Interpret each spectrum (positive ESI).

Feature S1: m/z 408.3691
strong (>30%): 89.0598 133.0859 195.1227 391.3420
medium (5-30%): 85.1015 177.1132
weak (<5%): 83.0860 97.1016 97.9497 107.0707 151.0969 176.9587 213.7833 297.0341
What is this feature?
[M+NH4]+ of C22H46O5; a weak lead is 2-[2-[2-(2-tetradecoxyethoxy)ethoxy]ethoxy]ethanol, CCCCCCCCCCCCCCOCCOCCOCCOCCO or something close to it. Class: Organooxygen compounds. (p = 0.68). RT = 343 s.
Structure candidates for C22H46O5 [M+NH4]+, most likely first: 2-[2-[2-(2-tetradecoxyethoxy)ethoxy]ethoxy]ethanol, CCCCCCCCCCCCCCOCCOCCOCCOCCO 68% | something else 32%
Peaks: 391.3420 C22H47O5+ (loss of NH3) | 195.1227 C8H19O5+ | 85.1015 C6H13+ | 83.0860 C6H11+

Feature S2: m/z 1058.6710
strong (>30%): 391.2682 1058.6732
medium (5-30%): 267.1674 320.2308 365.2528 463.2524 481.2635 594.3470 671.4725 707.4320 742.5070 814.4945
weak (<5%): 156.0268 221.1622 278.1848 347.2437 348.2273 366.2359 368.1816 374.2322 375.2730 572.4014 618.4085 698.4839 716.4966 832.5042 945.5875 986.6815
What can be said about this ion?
Likely formula C53H93N7O13 ([M+Na]+, ion C53H93N7NaO13+). Class: Peptidomimetics. (p = 0.99). RT = 344 s.
Structure candidates for C53H93N7O13 [M+Na]+, most likely first: Surfactin C, CC(C)CCCCCCCCCC1CC(O)=NC(CCC(=O)O)C(O)=NC(CC(C)C)C(O)=NC(CC(C)C)C(O)=NC(C(C)C)C(O)=NC(CC(=O)O)C(O)=NC(CC(C)C)C(O)=NC(CC(C)C)C(=O)O1 30% | CC(C)CCCCCCCCCCC1OC(=O)C(CC(C)C)NC(=O)C(CC(C)C)NC(=O)C(CC(=O)O)NC(=O)C(C(C)C)NC(=O)C(CC(C)C)NC(=O)C(CC(C)C)NC(=O)C(CCC(=O)O)NC1=O 10% | CCCCCCCCCCCCC1CC(=O)NC(CCC(=O)O)C(=O)NC(CC(C)C)C(=O)NC(CC(C)C)C(=O)NC(C(C)C)C(=O)NC(CC(=O)O)C(=O)NC(CC(C)C)C(=O)NC(CC(C)C)C(=O)O1 10% | CCC(C)CCCCCCCCC1CC(O)=NC(CCC(=O)O)C(O)=NC(CC(C)C)C(O)=NC(CC(C)C)C(O)=NC(C(C)C)C(O)=NC(CC(=O)O)C(O)=NC(CC(C)C)C(O)=NC(CC(C)C)C(=O)O1 6% | CCC(C)CCCCCCCCC1CC(=O)NC(CCC(=O)O)C(=O)NC(CC(C)C)C(=O)NC(CC(C)C)C(=O)NC(C(C)C)C(=O)NC(CC(=O)O)C(=O)NC(CC(C)C)C(=O)NC(C(C)CC)C(=O)O1 6% | something else 38%
Peaks: 1058.6732 precursor | 320.2308 C16H31N3NaO2+ | 278.1848 C13H25N3NaO2+

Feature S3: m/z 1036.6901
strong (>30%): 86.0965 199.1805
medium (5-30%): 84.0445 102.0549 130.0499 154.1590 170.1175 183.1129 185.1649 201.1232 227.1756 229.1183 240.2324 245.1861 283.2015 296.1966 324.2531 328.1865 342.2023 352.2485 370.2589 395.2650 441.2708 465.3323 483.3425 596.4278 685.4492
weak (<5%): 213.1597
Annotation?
Likely formula C53H93N7O13 ([M+H]+, ion C53H94N7O13+). Class: Peptidomimetics. (p = 1.00). RT = 344 s.
Structure candidates for C53H93N7O13 [M+H]+, most likely first: Surfactin C, CC(C)CCCCCCCCCC1CC(O)=NC(CCC(=O)O)C(O)=NC(CC(C)C)C(O)=NC(CC(C)C)C(O)=NC(C(C)C)C(O)=NC(CC(=O)O)C(O)=NC(CC(C)C)C(O)=NC(CC(C)C)C(=O)O1 30% | CCCCCCCCCCCCC1CC(=O)NC(CCC(=O)O)C(=O)NC(CC(C)C)C(=O)NC(CC(C)C)C(=O)NC(C(C)C)C(=O)NC(CC(=O)O)C(=O)NC(CC(C)C)C(=O)NC(CC(C)C)C(=O)O1 15% | CC(C)CCCCCCCCCCC1OC(=O)C(CC(C)C)NC(=O)C(CC(C)C)NC(=O)C(CC(=O)O)NC(=O)C(C(C)C)NC(=O)C(CC(C)C)NC(=O)C(CC(C)C)NC(=O)C(CCC(=O)O)NC1=O 7% | CCC(C)CCCCCCCCC1CC(O)=NC(CCC(=O)O)C(O)=NC(CC(C)C)C(O)=NC(CC(C)C)C(O)=NC(C(C)C)C(O)=NC(CC(=O)O)C(O)=NC(CC(C)C)C(O)=NC(CC(C)C)C(=O)O1 6% | CCC(C)CCCCCCCCC1CC(=O)NC(CCC(=O)O)C(=O)NC(CC(C)C)C(=O)NC(CC(C)C)C(=O)NC(C(C)C)C(=O)NC(CC(=O)O)C(=O)NC(CC(C)C)C(=O)NC(C(C)CC)C(=O)O1 5% | something else 37%
Peaks: 342.2023 C16H28N3O5+ | 328.1865 C15H26N3O5+ | 324.2531 C19H34NO3+ | 296.1966 C15H26N3O3+ | 283.2015 C15H27N2O3+ | 245.1861 C12H25N2O3+ | 240.2324 C15H30NO+ | 229.1183 C10H17N2O4+ | 227.1756 C12H23N2O2+ | 213.1597 C11H21N2O2+ | 201.1232 C9H17N2O3+ | 199.1805 C11H23N2O+ | 185.1649 C10H21N2O+ | 183.1129 C9H15N2O2+ | 170.1175 C9H16NO2+ | 154.1590 C10H20N+ | 130.0499 C5H8NO3+ | 102.0549 C4H8NO2+ | 86.0965 C5H12N+ | 84.0445 C4H6NO+

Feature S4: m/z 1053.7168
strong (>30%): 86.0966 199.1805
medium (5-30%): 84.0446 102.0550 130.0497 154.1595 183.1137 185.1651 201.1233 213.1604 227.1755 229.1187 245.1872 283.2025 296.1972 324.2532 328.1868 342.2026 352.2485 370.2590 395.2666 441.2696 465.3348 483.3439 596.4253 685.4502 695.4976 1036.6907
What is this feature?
[M+NH4]+ of C53H93N7O13; a weak lead is CCCCCCCCCCCCC1CC(=O)NC(CCC(=O)O)C(=O)NC(CC(C)C)C(=O)NC(CC(C)C)C(=O)NC(C(C)C)C(=O)NC(CC(=O)O)C(=O)NC(CC(C)C)C(=O)NC(CC(C)C)C(=O)O1 or something close to it. Class: Peptidomimetics. (p = 0.52). RT = 344 s.
Structure candidates for C53H93N7O13 [M+NH4]+, most likely first: CCCCCCCCCCCCC1CC(=O)NC(CCC(=O)O)C(=O)NC(CC(C)C)C(=O)NC(CC(C)C)C(=O)NC(C(C)C)C(=O)NC(CC(=O)O)C(=O)NC(CC(C)C)C(=O)NC(CC(C)C)C(=O)O1 6% | Surfactin C, CC(C)CCCCCCCCCC1CC(O)=NC(CCC(=O)O)C(O)=NC(CC(C)C)C(O)=NC(CC(C)C)C(O)=NC(C(C)C)C(O)=NC(CC(=O)O)C(O)=NC(CC(C)C)C(O)=NC(CC(C)C)C(=O)O1 6% | something else 88%
Peaks: 1036.6907 C53H94N7O13+ (loss of NH3) | 328.1868 C15H26N3O5+ | 324.2532 C19H34NO3+ | 296.1972 C15H26N3O3+ | 283.2025 C15H27N2O3+ | 229.1187 C10H17N2O4+ | 227.1755 C12H23N2O2+ | 213.1604 C11H21N2O2+ | 201.1233 C9H17N2O3+ | 199.1805 C11H23N2O+ | 185.1651 C10H21N2O+ | 183.1137 C9H15N2O2+ | 154.1595 C10H20N+ | 130.0497 C5H8NO3+ | 102.0550 C4H8NO2+ | 86.0966 C5H12N+ | 84.0446 C4H6NO+

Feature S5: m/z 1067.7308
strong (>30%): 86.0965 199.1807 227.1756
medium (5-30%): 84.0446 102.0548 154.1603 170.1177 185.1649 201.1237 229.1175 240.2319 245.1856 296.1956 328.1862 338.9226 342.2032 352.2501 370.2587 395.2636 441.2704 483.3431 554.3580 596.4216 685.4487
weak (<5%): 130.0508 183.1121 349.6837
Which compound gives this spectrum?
Likely formula C54H95N7O13 ([M+NH4]+, ion C54H99N8O13+). Class: Peptidomimetics. (p = 0.96). RT = 345 s.
Structure candidates for C54H95N7O13 [M+NH4]+, most likely first: Surfactin D, CC(C)CCCCCCCCCCC1CC(=O)NC(CCC(=O)O)C(=O)NC(CC(C)C)C(=O)NC(CC(C)C)C(=O)NC(C(C)C)C(=O)NC(CC(=O)O)C(=O)NC(CC(C)C)C(=O)NC(CC(C)C)C(=O)O1 10% | something else 90%
Peaks: 395.2636 C19H39O8+ | 370.2587 C20H36NO5+ | 352.2501 C21H30N5+ | 328.1862 C15H26N3O5+ | 245.1856 C12H25N2O3+ | 240.2319 C15H30NO+ | 229.1175 C10H17N2O4+ | 227.1756 C12H23N2O2+ | 201.1237 C9H17N2O3+ | 199.1807 C11H23N2O+ | 185.1649 C10H21N2O+ | 183.1121 C9H15N2O2+ | 170.1177 C9H16NO2+ | 130.0508 C5H8NO3+ | 102.0548 C4H8NO2+ | 86.0965 C5H12N+ | 84.0446 C4H6NO+

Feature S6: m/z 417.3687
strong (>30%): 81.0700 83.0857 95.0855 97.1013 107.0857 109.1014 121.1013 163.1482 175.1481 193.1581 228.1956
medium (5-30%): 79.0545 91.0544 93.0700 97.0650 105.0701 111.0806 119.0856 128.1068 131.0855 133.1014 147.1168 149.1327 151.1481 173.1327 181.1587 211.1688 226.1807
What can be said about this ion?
Formula candidates: C23H49N2O4+, score 0.70. If C23H49N2O4+: assigned ions: 228.1956 C13H26NO2+, 226.1807 C13H24NO2+, 211.1688 C13H23O2+, 193.1581 C13H21O+, 181.1587 C12H21O+, 175.1481 C13H19+, 173.1327 C13H17+, 163.1482 C12H19+, 151.1481 C11H19+, 149.1327 C11H17+, 147.1168 C11H15+, 133.1014 C10H13+, 131.0855 C10H11+, 128.1068 C7H14NO+, 121.1013 C9H13+, 119.0856 C9H11+, 111.0806 C7H11O+, 109.1014 C8H13+, 107.0857 C8H11+, 105.0701 C8H9+, 97.1013 C7H13+, 97.0650 C6H9O+, 95.0855 C7H11+, 93.0700 C7H9+, 91.0544 C7H7+, 83.0857 C6H11+, 81.0700 C6H9+, 79.0545 C6H7+. RT = 346 s

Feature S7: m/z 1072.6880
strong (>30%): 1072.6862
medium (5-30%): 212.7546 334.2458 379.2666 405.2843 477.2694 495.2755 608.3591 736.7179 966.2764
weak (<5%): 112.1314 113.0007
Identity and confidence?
Likely formula C54H95N7O13 ([M+Na]+, ion C54H95N7NaO13+). Class: Peptidomimetics. (p = 0.93). RT = 347 s.
Structure candidates for C54H95N7O13 [M+Na]+, most likely first: CCC(C)CCCCCCCCC1CC(=O)NC(CCC(=O)O)C(=O)NC(CC(C)C)C(=O)NC(CC(C)C)C(=O)NC(CC(C)C)C(=O)NC(CC(=O)O)C(=O)NC(CC(C)C)C(=O)NC(C(C)CC)C(=O)O1 (in silico) 7% | [Ile4,7]Surfactin, CCCCCCCCCCCCC1CC(=O)NC(CCC(=O)O)C(=O)NC(CC(C)C)C(=O)NC(CC(C)C)C(=O)NC(C(C)CC)C(=O)NC(CC(=O)O)C(=O)NC(CC(C)C)C(=O)NC(C(C)CC)C(=O)O1 3% | something else 90%
Peaks: 1072.6862 precursor | 379.2666 C15H35N6O5+

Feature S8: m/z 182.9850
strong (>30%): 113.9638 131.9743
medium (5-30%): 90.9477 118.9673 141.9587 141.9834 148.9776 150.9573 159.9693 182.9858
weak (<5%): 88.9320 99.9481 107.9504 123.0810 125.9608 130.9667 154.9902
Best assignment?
Reads as inorganic or metal-containing ion. (p = 0.80). RT = 348 s

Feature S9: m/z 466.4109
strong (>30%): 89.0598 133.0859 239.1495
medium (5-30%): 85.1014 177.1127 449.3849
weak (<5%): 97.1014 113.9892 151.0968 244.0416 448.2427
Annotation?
[M+NH4]+ of C25H52O6; a weak lead is CCCCCCCCCCCCCCCOCCOCCOCCOCCOCCO or something close to it. Class: Organooxygen compounds. (p = 0.53). RT = 349 s.
Structure candidates for C25H52O6 [M+NH4]+, most likely first: CCCCCCCCCCCCCCCOCCOCCOCCOCCOCCO 53% | something else 47%
Peaks: 449.3849 C25H53O6+ (loss of NH3) | 239.1495 C10H23O6+ | 85.1014 C6H13+

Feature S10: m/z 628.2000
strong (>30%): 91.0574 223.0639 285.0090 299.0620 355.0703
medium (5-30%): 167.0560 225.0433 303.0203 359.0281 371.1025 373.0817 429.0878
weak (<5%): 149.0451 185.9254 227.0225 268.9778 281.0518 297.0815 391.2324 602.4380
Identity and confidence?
Reads as siloxane background ion. (p = 0.95). RT = 350 s

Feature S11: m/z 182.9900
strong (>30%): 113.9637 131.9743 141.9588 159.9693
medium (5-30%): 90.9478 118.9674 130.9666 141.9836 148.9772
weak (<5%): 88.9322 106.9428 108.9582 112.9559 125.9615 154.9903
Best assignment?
Reads as inorganic or metal-containing ion. (p = 0.80). RT = 357 s

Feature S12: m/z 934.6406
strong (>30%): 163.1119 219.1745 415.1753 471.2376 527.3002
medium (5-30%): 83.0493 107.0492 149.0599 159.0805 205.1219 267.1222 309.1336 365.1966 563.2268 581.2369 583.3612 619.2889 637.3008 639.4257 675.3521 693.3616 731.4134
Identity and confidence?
[M+NH4]+ of C56H84O10, probably CC(C)(C)c1cc(CCC(=O)OCC(CO)(COC(=O)CCc2cc(C(C)(C)C)c(O)c(C(C)(C)C)c2)COC(=O)CCc2cc(C(C)(C)C)c(O)c(C(C)(C)C)c2)cc(C(C)(C)C)c1O. (p = 0.75). RT = 357 s.
Structure candidates for C56H84O10 [M+NH4]+, most likely first: CC(C)(C)c1cc(CCC(=O)OCC(CO)(COC(=O)CCc2cc(C(C)(C)C)c(O)c(C(C)(C)C)c2)COC(=O)CCc2cc(C(C)(C)C)c(O)c(C(C)(C)C)c2)cc(C(C)(C)C)c1O 75% | something else 25%
Peaks: 693.3616 C40H53O10+ | 639.4257 C39H59O7+ | 637.3008 C36H45O10+ | 583.3612 C35H51O7+ | 581.2369 C32H37O10+ | 527.3002 C31H43O7+ | 471.2376 C27H35O7+ | 415.1753 C23H27O7+ | 365.1966 C20H29O6+ | 309.1336 C16H21O6+ | 267.1222 C14H19O5+ | 219.1745 C15H23O+ | 205.1219 C13H17O2+ | 163.1119 C11H15O+ | 159.0805 C11H11O+ | 149.0599 C9H9O2+ | 107.0492 C7H7O+ hydroxybenzyl | 83.0493 C5H7O+

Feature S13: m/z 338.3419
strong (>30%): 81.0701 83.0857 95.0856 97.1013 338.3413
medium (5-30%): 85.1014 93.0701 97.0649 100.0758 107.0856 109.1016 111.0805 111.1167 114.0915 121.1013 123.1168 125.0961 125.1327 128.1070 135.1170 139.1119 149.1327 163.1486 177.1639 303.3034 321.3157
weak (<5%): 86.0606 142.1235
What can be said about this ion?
Likely formula C22H43NO ([M+H]+, ion C22H44NO+). Class: Fatty Acyls. (p = 0.97). RT = 371 s.
Peaks: 338.3413 precursor | 321.3157 C22H41O+ (loss of NH3) | 177.1639 C13H21+ (loss of C9H23NO) | 163.1486 C12H19+ (loss of C10H25NO) | 149.1327 C11H17+ (loss of C11H27NO) | 142.1235 C8H16NO+ (loss of C14H28) | 139.1119 C9H15O+ (loss of C13H29N) | 135.1170 C10H15+ | 128.1070 C7H14NO+ | 125.1327 C9H17+ | 125.0961 C8H13O+ | 123.1168 C9H15+ | 121.1013 C9H13+ | 114.0915 C6H12NO+ | 111.1167 C8H15+ | 111.0805 C7H11O+ | 109.1016 C8H13+ | 107.0856 C8H11+ | 100.0758 C5H10NO+ | 97.1013 C7H13+ | 97.0649 C6H9O+ | 95.0856 C7H11+ | 93.0701 C7H9+ | 86.0606 C4H8NO+ | 85.1014 C6H13+ | 83.0857 C6H11+ | 81.0701 C6H9+

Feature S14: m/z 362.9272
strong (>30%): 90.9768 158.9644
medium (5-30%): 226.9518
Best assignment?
Probably not a sample metabolite as such: salt cluster ion, C5H5O10Na6+. (p = 0.94). RT = 391 s

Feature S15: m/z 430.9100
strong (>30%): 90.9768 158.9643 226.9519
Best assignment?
Reads as inorganic or metal-containing ion. (p = 0.80). RT = 391 s

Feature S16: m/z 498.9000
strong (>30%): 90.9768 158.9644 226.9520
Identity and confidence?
Probably not a sample metabolite as such: salt cluster ion, C7H3O10F6Na6+. (p = 0.96). RT = 392 s

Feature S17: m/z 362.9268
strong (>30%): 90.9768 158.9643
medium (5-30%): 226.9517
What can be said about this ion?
Probably not a sample metabolite as such: salt cluster ion, C5H5O10Na6+. (p = 0.94). RT = 396 s

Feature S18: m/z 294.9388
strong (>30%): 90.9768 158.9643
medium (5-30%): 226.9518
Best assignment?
Reads as inorganic or metal-containing ion. (p = 0.80). RT = 400 s

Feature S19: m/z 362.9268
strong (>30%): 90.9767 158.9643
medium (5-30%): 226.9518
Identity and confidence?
Probably not a sample metabolite as such: salt cluster ion, C5H5O10Na6+. (p = 0.94). RT = 401 s

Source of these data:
Organisms in the study include: Pseudomonas, Bacillus
Mass spectrometer: Q Exactive
Preparation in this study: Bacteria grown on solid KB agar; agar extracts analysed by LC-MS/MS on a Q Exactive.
Time: 24 h
Study: Pseud Bac interaction
MassIVE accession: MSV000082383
